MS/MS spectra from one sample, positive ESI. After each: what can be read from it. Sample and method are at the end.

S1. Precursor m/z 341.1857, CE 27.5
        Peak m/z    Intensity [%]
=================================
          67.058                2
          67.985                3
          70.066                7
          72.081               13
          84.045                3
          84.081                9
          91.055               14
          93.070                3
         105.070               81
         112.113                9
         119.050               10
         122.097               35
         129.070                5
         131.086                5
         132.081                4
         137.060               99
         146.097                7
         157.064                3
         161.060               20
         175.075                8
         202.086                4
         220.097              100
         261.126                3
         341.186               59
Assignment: Likely formula C20H24N2O3 ([M+H]+, ion C20H25N2O3+).
Peaks: 70.066 = C4H8N+; 72.081 = C4H10N+; 84.081 = C5H10N+; 91.055 = C7H7+; 105.070 = C8H9+; 112.113 = C7H14N+; 119.050 = C8H7O+; 122.097 = C8H12N+; 129.070 = C10H9+; 131.086 = C10H11+; 137.060 = C8H9O2+; 146.097 = C10H12N+; 161.060 = C10H9O2+; 175.075 = C11H11O2+; 220.097 = C12H14NO3+; 341.186 = precursor

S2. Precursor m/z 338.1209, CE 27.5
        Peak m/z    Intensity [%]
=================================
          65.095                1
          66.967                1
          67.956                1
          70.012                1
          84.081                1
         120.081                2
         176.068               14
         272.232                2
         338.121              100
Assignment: Ion formula probably C14H21NNaO7+.
Peaks: 84.081 = C5H10N+; 120.081 = C8H10N+; 176.068 = C8H11NNaO2+; 338.121 = precursor

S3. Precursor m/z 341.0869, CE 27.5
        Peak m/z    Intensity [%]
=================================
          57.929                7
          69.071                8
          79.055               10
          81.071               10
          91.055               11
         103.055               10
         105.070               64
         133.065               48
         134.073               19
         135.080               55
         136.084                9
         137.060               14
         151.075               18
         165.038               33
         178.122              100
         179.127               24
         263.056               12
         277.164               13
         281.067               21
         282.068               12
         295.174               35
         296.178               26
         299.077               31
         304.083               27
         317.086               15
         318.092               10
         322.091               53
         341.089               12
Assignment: Neutral losses: C2H2O to 299.077, C2H4O2 to 281.067. By mass alone: 137.060 C8H9O2+, 135.080 C9H11O+, 105.070 C8H9+, 81.071 C6H9+, 79.055 C6H7+.

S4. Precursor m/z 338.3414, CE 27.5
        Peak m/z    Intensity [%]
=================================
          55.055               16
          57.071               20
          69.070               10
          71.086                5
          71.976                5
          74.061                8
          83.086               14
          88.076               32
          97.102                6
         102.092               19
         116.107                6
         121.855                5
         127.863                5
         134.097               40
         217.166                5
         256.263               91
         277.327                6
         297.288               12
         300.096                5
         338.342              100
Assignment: Tentatively N-cyclohexylhexadecanamide, CCCCCCCCCCCCCCCC(=O)NC1CCCCC1 or a related isomer (C22H43NO, [M+H]+).
Candidates for C22H43NO [M+H]+, with the chance of each: N-cyclohexylhexadecanamide, CCCCCCCCCCCCCCCC(=O)NC1CCCCC1, p=67%; none of these, p=33%
Peaks: 55.055 = C4H7+; 57.071 = C4H9+; 69.070 = C5H9+; 71.086 = C5H11+; 74.061 = C3H8NO+; 83.086 = C6H11+; 88.076 = C4H10NO+; 97.102 = C7H13+; 102.092 = C5H12NO+; 116.107 = C6H14NO+; 256.263 = C16H34NO+ loss of C6H10; 338.342 = precursor

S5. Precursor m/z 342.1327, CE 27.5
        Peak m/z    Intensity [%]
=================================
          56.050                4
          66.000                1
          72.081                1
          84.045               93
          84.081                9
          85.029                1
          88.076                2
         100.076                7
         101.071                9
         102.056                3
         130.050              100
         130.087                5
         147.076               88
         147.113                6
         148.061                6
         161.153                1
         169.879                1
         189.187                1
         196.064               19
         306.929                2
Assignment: By mass alone: 148.061 C5H10NO4+, 147.113 C6H15N2O2+, 147.076 C5H11N2O3+, 130.050 C5H8NO3+, 101.071 C4H9N2O+, 100.076 C5H10NO+, 84.081 C5H10N+, 84.045 C4H6NO+. Often a marker: 84.045 (glutamate or glutamine fragment); isomers are possible.

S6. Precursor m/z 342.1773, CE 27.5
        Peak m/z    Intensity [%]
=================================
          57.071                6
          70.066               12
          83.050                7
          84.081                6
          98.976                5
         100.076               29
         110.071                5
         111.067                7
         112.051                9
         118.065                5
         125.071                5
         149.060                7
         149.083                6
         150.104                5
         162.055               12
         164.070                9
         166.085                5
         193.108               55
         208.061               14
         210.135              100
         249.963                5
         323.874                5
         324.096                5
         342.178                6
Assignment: Tentative formulas, best first: C14H24N5O5+, score 0.38. Neutral losses: C5H8O4 to 210.135. By mass alone: 149.083 C7H9N4+, 125.071 C6H9N2O+, 118.065 C8H8N+, 112.051 C4H6N3O+, 111.067 C4H7N4+, 100.076 C5H10NO+, 84.081 C5H10N+, 83.050 C5H7O+, 70.066 C4H8N+.

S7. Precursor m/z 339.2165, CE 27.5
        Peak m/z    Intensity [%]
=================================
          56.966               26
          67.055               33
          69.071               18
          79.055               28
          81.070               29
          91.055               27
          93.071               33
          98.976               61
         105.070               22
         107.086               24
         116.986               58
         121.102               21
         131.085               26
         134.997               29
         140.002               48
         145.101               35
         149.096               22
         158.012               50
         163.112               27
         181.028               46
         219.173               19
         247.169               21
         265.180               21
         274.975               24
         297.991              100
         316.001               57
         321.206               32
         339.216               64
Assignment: Likely formula C19H30O5 ([M+H]+, ion C19H31O5+).

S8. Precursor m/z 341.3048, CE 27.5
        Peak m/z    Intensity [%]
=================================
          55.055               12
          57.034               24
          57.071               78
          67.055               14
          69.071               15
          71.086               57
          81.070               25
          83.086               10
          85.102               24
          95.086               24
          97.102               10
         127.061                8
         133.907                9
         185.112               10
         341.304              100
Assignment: Likely the lipid MG 18:0 (C21H42O4, [M+H-H2O]+).
Peaks: 55.055 = C4H7+; 57.034 = C3H5O+; 57.071 = C4H9+; 67.055 = C5H7+; 69.071 = C5H9+; 71.086 = C5H11+; 81.070 = C6H9+; 83.086 = C6H11+; 85.102 = C6H13+; 95.086 = C7H11+; 97.102 = C7H13+; 341.304 = precursor

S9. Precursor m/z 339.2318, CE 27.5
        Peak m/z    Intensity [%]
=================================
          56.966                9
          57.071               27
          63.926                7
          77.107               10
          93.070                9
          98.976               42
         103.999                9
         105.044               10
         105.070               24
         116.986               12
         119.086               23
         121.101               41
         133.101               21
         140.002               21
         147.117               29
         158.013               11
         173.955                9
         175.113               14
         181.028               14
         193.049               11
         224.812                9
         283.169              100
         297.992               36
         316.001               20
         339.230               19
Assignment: Ion formula probably C23H31O2+.
Peaks: 57.071 = C4H9+; 93.070 = C7H9+; 105.070 = C8H9+; 119.086 = C9H11+; 121.101 = C9H13+; 133.101 = C10H13+; 147.117 = C11H15+; 175.113 = C12H15O+; 283.169 = C19H23O2+ loss of C4H8; 339.230 = precursor

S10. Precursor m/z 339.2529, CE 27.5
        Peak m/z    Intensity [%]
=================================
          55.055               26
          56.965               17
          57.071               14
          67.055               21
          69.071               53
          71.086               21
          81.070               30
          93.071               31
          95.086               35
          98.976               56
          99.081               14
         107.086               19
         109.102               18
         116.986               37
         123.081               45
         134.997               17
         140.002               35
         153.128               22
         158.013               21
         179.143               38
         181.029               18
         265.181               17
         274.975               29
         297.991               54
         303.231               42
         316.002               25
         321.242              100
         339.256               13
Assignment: Ion formula C20H35O4+; adduct and structure open.
Candidates for C20H34O4 [M+H]+, with the chance of each: 11-Deoxy-PGE1, CCCCCC(O)C=CC1CCC(=O)C1CCCCCCC(=O)O, p=32%; none of these, p=68%
Peaks: 55.055 = C4H7+; 57.071 = C4H9+; 67.055 = C5H7+; 69.071 = C5H9+; 71.086 = C5H11+; 81.070 = C6H9+; 93.071 = C7H9+; 95.086 = C7H11+; 99.081 = C6H11O+; 107.086 = C8H11+; 109.102 = C8H13+; 123.081 = C8H11O+; 153.128 = C10H17O+; 179.143 = C12H19O+; 265.181 = C16H25O3+ loss of C4H10O; 339.256 = precursor

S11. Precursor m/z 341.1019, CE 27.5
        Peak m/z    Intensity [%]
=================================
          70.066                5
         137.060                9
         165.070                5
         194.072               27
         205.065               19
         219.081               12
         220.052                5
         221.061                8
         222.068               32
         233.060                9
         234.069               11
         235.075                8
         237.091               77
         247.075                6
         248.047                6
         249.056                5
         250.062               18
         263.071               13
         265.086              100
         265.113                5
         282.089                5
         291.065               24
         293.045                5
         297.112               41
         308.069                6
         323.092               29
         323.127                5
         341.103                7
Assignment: Likely formula C19H16O6 ([M+H]+, ion C19H17O6+).
Peaks: 137.060 = C8H9O2+; 165.070 = C13H9+; 194.072 = C14H10O+•; 205.065 = C15H9O+; 219.081 = C16H11O+; 221.061 = C15H9O2+; 222.068 = C15H10O2+•; 233.060 = C16H9O2+; 234.069 = C16H10O2+•; 235.075 = C16H11O2+; 237.091 = C16H13O2+; 247.075 = C17H11O2+ loss of C2H6O4; 249.056 = C16H9O3+ loss of C3H8O3; 263.071 = C17H11O3+ loss of C2H6O3; 293.045 = C17H9O5+ loss of C2H8O; 323.092 = C19H15O5+ loss of H2O; 341.103 = precursor

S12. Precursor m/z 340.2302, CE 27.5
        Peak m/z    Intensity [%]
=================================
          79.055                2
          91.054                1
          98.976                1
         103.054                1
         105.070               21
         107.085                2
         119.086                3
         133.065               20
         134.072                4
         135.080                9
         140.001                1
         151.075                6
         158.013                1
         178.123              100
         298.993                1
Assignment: Likely formula C19H33NO2S ([M+H]+, ion C19H34NO2S+).
Peaks: 105.070 = C8H9+; 133.065 = C9H9O+; 135.080 = C9H11O+; 151.075 = C9H11O2+; 178.123 = C11H16NO+

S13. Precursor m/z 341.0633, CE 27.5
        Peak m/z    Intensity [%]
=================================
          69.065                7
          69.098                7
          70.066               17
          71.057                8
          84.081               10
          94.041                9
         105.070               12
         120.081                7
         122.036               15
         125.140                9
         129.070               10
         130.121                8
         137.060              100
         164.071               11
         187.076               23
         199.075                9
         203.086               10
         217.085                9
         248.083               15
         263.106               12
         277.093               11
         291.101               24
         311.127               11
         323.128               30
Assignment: By mass alone: 120.081 C8H10N+, 84.081 C5H10N+, 70.066 C4H8N+. Often a marker: 70.066 (proline immonium); isomers are possible.

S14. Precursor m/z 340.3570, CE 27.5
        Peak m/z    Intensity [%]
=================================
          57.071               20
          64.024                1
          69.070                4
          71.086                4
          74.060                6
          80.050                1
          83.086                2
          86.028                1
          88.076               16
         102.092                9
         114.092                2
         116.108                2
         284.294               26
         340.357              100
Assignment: Likely formula C22H45NO ([M+H]+, ion C22H46NO+).
Peaks: 57.071 = C4H9+; 69.070 = C5H9+; 71.086 = C5H11+; 74.060 = C3H8NO+; 83.086 = C6H11+; 88.076 = C4H10NO+; 102.092 = C5H12NO+; 114.092 = C6H12NO+; 116.108 = C6H14NO+; 340.357 = precursor

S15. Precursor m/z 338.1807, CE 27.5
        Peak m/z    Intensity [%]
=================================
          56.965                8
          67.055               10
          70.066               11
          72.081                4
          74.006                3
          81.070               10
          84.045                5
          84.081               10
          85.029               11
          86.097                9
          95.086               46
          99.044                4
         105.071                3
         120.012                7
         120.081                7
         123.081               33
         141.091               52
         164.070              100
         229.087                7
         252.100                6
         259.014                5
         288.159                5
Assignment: Ion formula probably C14H28NO8+.
Candidates for C14H24O8 [M+NH4]+, with the chance of each: O=C(O)CCCC=CCCOC1OC(CO)C(O)C(O)C1O, p=13%; CCC=CCC(CC(=O)O)OC1OC(CO)C(O)C(O)C1O, p=5%; CC1(C)OC(=O)CC1CCOC1OC(CO)C(O)C(O)C1O, p=3%; none of these, p=79%
Peaks: 67.055 = C5H7+; 70.066 = C4H8N+; 81.070 = C6H9+; 84.045 = C4H6NO+; 84.081 = C5H10N+; 85.029 = C4H5O2+; 86.097 = C5H12N+; 95.086 = C7H11+; 99.044 = C5H7O2+; 120.081 = C8H10N+; 123.081 = C8H11O+; 141.091 = C8H13O2+; 164.070 = C9H10NO2+

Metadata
Species named by the depositors: Marchantia polymorpha
Acquired on: Q Exactive
Title: Reference metabolome of Marchantia polymorpha, several tissues, redundant spectra removed
